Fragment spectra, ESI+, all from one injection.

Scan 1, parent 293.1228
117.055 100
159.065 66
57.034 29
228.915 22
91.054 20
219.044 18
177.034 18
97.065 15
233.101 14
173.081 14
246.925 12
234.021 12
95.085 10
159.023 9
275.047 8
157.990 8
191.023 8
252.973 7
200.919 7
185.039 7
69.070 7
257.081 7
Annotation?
Likely formula C12H20O8 ([M+H]+, ion C12H21O8+). Another ion of the same compound would help confirm this. Retention time: 2.4 min.
Peak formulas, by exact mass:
  173.081 = C8H13O4+ (C4H8O4 lost)
  159.065 = C7H11O4+ (C5H10O4 lost)
  117.055 = C5H9O3+ (C7H12O5 lost)
  97.065 = C6H9O+ (C6H12O7 lost)
  95.085 = C7H11+ (C5H10O8 lost)
  91.054 = C7H7+
  69.070 = C5H9+
  57.034 = C3H5O+

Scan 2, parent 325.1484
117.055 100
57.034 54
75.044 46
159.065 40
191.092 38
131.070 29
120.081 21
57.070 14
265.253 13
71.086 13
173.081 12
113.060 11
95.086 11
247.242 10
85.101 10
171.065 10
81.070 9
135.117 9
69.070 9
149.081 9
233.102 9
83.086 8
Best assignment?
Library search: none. Formula candidates: C13H25O9+ (score 0.76, explains 87%). Top candidate: [M+H]+ of C13H24O9. Under C13H25O9+: fragment formulas: 233.102 C10H17O6+, 191.092 C8H15O5+, 173.081 C8H13O4+, 171.065 C8H11O4+, 159.065 C7H11O4+, 149.081 C6H13O4+, 135.117 C10H15+, 131.070 C6H11O3+, 117.055 C5H9O3+, 113.060 C6H9O2+, 95.086 C7H11+, 85.101 C6H13+, 83.086 C6H11+, 81.070 C6H9+, 75.044 C3H7O2+, 71.086 C5H11+, 69.070 C5H9+, 57.070 C4H9+, 57.034 C3H5O+. Retention time: 2.5 min.

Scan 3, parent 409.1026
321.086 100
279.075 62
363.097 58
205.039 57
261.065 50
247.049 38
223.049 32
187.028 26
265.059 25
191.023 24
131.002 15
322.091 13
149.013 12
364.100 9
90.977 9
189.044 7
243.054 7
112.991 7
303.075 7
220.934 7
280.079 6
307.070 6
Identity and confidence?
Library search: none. Formula candidates: C13H21N4O9S+ (score 0.68, explains 91%). Top candidate: [M+H]+ of C13H20N4O9S. Under C13H21N4O9S+: peaks explained: 363.097 C12H19N4O7S+, 321.086 C10H17N4O6S+, 307.070 C9H15N4O6S+, 279.075 C8H15N4O5S+, 265.059 C7H13N4O5S+, 223.049 C5H11N4O4S+, 205.039 C5H9N4O3S+, 189.044 C5H9N4O2S+. Mass differences fit CH2O2 to 363.097, C6H10O5 to 247.049. Retention time: 2.5 min.

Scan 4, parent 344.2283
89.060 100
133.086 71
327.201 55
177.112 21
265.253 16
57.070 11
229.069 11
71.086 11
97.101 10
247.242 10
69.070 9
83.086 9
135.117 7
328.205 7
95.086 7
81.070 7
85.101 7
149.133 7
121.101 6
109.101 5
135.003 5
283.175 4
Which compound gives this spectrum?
Likely heptaethylene glycol, OCCOCCOCCOCCOCCOCCOCCO (C14H30O8, [M+NH4]+). Class: Organooxygen compounds. Retention time: 2.8 min.
Chance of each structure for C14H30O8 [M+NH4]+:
  0.90 heptaethylene glycol, OCCOCCOCCOCCOCCOCCOCCO
  0.10 other
Peak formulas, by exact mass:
  327.201 = C14H31O8+ (NH3 lost)
  283.175 = C12H27O7+ (C2H7NO lost)
  177.112 = C8H17O4+ (C6H17NO4 lost)
  149.133 = C11H17+ (C3H17NO8 lost)
  135.117 = C10H15+
  133.086 = C6H13O3+
  121.101 = C9H13+
  109.101 = C8H13+
  97.101 = C7H13+
  95.086 = C7H11+
  89.060 = C4H9O2+
  85.101 = C6H13+
  83.086 = C6H11+
  81.070 = C6H9+
  71.086 = C5H11+
  69.070 = C5H9+
  57.070 = C4H9+

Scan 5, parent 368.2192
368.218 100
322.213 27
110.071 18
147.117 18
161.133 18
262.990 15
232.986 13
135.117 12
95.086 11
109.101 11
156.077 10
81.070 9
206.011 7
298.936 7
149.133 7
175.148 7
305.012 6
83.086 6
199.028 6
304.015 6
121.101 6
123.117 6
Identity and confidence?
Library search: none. Formula candidates: C18H30N3O5+ (score 0.16, explains 69%). By mass alone: 161.133 C12H17+, 156.077 C6H10N3O2+, 149.133 C11H17+, 147.117 C11H15+, 135.117 C10H15+, 123.117 C9H15+, 121.101 C9H13+, 110.071 C5H8N3+, 109.101 C8H13+, 95.086 C7H11+, 83.086 C6H11+, 81.070 C6H9+. Retention time: 2.8 min.

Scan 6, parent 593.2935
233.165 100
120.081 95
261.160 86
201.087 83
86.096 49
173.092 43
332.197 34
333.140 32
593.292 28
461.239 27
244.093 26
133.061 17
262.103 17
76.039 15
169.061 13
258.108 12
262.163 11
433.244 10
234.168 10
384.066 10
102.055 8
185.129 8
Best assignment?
Tentative composition C27H41N6O9+. Retention time: 2.9 min.
Chance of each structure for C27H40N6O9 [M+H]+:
  0.07 CC(C)CC(NC(=O)C(C)NC(=O)C(N)CC(N)=O)C(=O)NC(Cc1ccccc1)C(=O)NC(CCC(=O)O)C(=O)O
  0.04 CCC(C)C(NC(=O)C(N)Cc1ccccc1)C(=O)NC(C)C(=O)NC(CC(N)=O)C(=O)NC(CCC(=O)O)C(=O)O (in silico)
  0.03 CC(C)CC(NC(=O)C(N)Cc1ccccc1)C(=O)NC(C)C(=O)NC(CC(N)=O)C(=O)NC(CCC(=O)O)C(=O)O (in silico)
  0.86 other
Peak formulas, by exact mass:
  593.292 = C27H41N6O9+ (precursor)
  461.239 = C23H33N4O6+ (C4H8N2O3 lost)
  333.140 = C12H21N4O7+
  332.197 = C18H26N3O3+
  262.103 = C9H16N3O6+
  261.160 = C15H21N2O2+
  258.108 = C10H16N3O5+
  244.093 = C9H14N3O5+
  233.165 = C14H21N2O+
  201.087 = C8H13N2O4+
  185.129 = C9H17N2O2+
  173.092 = C7H13N2O3+
  169.061 = C7H9N2O3+
  133.061 = C4H9N2O3+
  120.081 = C8H10N+
  102.055 = C4H8NO2+
  86.096 = C5H12N+
  76.039 = C2H6NO2+

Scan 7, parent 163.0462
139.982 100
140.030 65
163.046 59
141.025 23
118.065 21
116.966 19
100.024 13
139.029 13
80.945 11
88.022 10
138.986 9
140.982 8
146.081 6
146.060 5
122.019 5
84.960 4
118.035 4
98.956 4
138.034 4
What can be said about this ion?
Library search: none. No formula scored well. By mass alone: 118.065 C8H8N+. Retention time: 3.0 min.

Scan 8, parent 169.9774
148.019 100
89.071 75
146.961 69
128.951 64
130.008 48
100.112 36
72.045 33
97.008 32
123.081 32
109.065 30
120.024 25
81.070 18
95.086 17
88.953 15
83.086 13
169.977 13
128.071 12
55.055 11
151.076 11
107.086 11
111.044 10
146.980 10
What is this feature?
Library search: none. No formula scored well. Retention time: 3.0 min.

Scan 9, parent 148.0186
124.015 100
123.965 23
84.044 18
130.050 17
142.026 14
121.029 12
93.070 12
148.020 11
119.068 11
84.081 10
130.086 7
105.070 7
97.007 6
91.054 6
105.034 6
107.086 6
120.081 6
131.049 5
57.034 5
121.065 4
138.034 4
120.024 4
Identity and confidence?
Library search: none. No formula scored well. Retention time: 3.1 min.

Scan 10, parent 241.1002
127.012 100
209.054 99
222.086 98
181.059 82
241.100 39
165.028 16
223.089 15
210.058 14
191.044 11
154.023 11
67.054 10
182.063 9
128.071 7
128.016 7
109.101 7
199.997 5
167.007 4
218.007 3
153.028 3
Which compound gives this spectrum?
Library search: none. No formula scored well. By mass alone: 128.071 C6H10NO2+, 109.101 C8H13+, 67.054 C5H7+. Retention time: 3.2 min.

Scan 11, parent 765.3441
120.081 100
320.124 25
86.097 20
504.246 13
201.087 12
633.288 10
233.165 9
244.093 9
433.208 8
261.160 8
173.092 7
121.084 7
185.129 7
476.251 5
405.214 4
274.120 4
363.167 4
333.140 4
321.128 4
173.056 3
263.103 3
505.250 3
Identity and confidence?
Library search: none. No formula scored well. By mass alone: 173.092 C7H13N2O3+, 120.081 C8H10N+, 86.097 C5H12N+. Retention time: 3.2 min.

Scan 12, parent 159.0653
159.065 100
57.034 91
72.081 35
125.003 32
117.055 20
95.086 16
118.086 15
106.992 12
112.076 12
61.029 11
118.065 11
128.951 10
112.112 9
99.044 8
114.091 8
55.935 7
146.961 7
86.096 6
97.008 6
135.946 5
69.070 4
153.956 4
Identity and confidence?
Composition C7H11O4+; not identified further. May be an in-source fragment. Retention time: 3.3 min.

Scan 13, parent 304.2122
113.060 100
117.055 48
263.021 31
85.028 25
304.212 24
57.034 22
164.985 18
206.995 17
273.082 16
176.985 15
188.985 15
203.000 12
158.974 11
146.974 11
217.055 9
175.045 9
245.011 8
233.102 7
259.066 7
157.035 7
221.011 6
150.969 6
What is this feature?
Composition C15H30NO5+; not identified further. This scan alone may not settle the call. Retention time: 3.4 min.
Peak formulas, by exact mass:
  304.212 = C15H30NO5+ (precursor)
  117.055 = C5H9O3+ (C10H21NO2 lost)
  113.060 = C6H9O2+ (C9H21NO3 lost)
  85.028 = C4H5O2+
  57.034 = C3H5O+

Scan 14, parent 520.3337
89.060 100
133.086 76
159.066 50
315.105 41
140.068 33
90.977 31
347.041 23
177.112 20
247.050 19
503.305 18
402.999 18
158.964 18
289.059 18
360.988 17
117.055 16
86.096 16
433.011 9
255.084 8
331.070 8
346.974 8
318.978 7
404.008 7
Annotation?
Likely undecaethylene glycol, OCCOCCOCCOCCOCCOCCOCCOCCOCCOCCOCCO (C22H46O12, [M+NH4]+). Class: Organooxygen compounds. Retention time: 3.4 min.
Chance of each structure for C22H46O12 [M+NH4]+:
  0.85 undecaethylene glycol, OCCOCCOCCOCCOCCOCCOCCOCCOCCOCCOCCO
  0.15 other
Peak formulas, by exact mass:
  503.305 = C22H47O12+ (NH3 lost)
  177.112 = C8H17O4+
  159.066 = C7H11O4+
  133.086 = C6H13O3+
  117.055 = C5H9O3+
  89.060 = C4H9O2+

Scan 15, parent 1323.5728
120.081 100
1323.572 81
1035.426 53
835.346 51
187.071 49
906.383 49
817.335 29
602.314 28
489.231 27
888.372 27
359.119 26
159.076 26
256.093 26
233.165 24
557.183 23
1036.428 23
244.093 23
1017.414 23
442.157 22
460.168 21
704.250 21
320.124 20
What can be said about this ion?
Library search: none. No formula scored well. By mass alone: 159.076 C6H11N2O3+, 120.081 C8H10N+. Retention time: 3.6 min.

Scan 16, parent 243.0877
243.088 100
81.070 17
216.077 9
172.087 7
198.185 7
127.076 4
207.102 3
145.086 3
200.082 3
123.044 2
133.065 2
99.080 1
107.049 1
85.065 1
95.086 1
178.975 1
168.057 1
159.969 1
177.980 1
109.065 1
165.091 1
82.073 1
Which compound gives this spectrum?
Tentative composition C12H11N4O2+. Retention time: 3.8 min.

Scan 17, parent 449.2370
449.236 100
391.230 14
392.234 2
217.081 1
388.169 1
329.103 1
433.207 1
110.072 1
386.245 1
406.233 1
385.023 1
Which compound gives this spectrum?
Tentative composition C19H38NaO10+. Another ion of the same compound would help confirm this. Retention time: 3.8 min.
Peak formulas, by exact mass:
  449.236 = C19H38NaO10+ (precursor)
  391.230 = C17H36NaO8+ (C2H2O2 lost)

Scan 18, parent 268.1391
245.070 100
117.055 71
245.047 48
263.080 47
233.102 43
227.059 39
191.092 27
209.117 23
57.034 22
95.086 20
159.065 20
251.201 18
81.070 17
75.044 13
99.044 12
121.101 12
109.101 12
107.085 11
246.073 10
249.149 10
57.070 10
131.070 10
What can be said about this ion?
Tentative composition C10H22NO7+. Retention time: 3.8 min.

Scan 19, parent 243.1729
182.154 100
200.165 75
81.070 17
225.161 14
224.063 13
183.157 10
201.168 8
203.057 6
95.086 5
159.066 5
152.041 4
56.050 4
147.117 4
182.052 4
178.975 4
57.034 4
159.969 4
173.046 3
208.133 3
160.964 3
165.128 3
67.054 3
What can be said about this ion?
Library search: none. No formula scored well. By mass alone: 95.086 C7H11+, 81.070 C6H9+. Retention time: 4.0 min.

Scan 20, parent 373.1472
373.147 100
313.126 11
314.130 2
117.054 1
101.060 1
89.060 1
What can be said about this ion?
Tentative composition C15H26NaO9+. Retention time: 4.0 min.
Chance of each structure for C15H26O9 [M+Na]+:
  0.43 (5,6-diacetyloxy-2,3,4-trimethoxyhexyl) acetate, COC(COC(C)=O)C(OC)C(OC)C(COC(C)=O)OC(C)=O
  0.57 other
Peak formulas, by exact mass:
  373.147 = C15H26NaO9+ (precursor)
  313.126 = C13H22NaO7+ (C2H4O2 lost)
  117.054 = C5H9O3+
  101.060 = C5H9O2+
  89.060 = C4H9O2+

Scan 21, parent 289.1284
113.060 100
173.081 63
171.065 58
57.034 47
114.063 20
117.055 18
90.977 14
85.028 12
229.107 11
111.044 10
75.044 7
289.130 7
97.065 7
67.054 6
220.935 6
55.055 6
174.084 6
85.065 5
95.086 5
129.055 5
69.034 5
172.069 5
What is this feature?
Tentative composition C13H21O7+. Retention time: 4.2 min.
Peak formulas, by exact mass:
  289.130 = C13H21O7+ (precursor)
  229.107 = C11H17O5+ (C2H4O2 lost)
  173.081 = C8H13O4+ (C5H8O3 lost)
  171.065 = C8H11O4+ (C5H10O3 lost)
  129.055 = C6H9O3+ (C7H12O4 lost)
  117.055 = C5H9O3+ (C8H12O4 lost)
  113.060 = C6H9O2+ (C7H12O5 lost)
  111.044 = C6H7O2+ (C7H14O5 lost)
  97.065 = C6H9O+ (C7H12O6 lost)
  95.086 = C7H11+ (C6H10O7 lost)
  85.065 = C5H9O+
  85.028 = C4H5O2+
  75.044 = C3H7O2+
  69.034 = C4H5O+
  67.054 = C5H7+
  57.034 = C3H5O+
  55.055 = C4H7+

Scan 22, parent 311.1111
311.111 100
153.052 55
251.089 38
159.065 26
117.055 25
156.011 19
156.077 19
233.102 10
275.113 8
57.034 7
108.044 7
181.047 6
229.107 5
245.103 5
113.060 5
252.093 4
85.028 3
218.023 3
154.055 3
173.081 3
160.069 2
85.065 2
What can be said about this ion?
Tentative composition C13H20NaO7+. Another ion of the same compound would help confirm this. Retention time: 4.3 min.
Peak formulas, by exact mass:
  311.111 = C13H20NaO7+ (precursor)
  275.113 = C12H19O7+ (CHNa lost)
  251.089 = C11H16NaO5+ (C2H4O2 lost)
  233.102 = C10H17O6+ (C3H3NaO lost)
  229.107 = C11H17O5+ (C2H3NaO2 lost)
  181.047 = C7H10NaO4+ (C6H10O3 lost)
  173.081 = C8H13O4+ (C5H7NaO3 lost)
  159.065 = C7H11O4+ (C6H9NaO3 lost)
  153.052 = C6H10NaO3+ (C7H10O4 lost)
  117.055 = C5H9O3+ (C8H11NaO4 lost)
  113.060 = C6H9O2+ (C7H11NaO5 lost)
  85.028 = C4H5O2+
  57.034 = C3H5O+

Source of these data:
Species: Baboon
Acquired on: Q Exactive
Study design: Untargeted LC-MS/MS profiling of baboon blood samples run in positive mode with a pooled QC.
Preparation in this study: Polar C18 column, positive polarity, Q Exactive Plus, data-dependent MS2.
Method: Polar C18, positive polarity, Q Exactive Plus, ddMS2
Material: blood
Title: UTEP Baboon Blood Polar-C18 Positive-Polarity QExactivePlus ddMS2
